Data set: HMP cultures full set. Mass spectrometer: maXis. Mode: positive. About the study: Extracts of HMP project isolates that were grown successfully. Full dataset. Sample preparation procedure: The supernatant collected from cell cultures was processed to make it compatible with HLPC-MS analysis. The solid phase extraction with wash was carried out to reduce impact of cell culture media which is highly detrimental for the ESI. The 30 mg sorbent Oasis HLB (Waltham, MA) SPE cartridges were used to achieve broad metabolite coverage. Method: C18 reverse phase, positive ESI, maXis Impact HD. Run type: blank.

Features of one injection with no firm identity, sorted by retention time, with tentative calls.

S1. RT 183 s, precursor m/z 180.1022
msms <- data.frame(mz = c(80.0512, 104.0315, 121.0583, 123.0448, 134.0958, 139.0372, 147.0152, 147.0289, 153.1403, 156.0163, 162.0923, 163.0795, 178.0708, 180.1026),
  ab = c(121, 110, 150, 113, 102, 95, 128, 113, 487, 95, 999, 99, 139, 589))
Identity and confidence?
C10H14NO2+; most likely C10H13NO2 as [M+H]+. No structure assigned.

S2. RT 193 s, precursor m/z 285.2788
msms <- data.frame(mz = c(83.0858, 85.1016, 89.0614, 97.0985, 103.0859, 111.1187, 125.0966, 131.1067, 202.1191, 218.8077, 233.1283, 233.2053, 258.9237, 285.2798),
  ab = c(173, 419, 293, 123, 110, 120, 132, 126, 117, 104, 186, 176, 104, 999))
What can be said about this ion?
The ion is C18H37O2+.

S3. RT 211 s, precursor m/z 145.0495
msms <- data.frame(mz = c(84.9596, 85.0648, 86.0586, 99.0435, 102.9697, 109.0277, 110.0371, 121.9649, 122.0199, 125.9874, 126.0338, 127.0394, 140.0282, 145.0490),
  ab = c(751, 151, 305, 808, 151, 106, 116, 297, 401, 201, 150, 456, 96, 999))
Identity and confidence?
The ion is C6H9O4+.
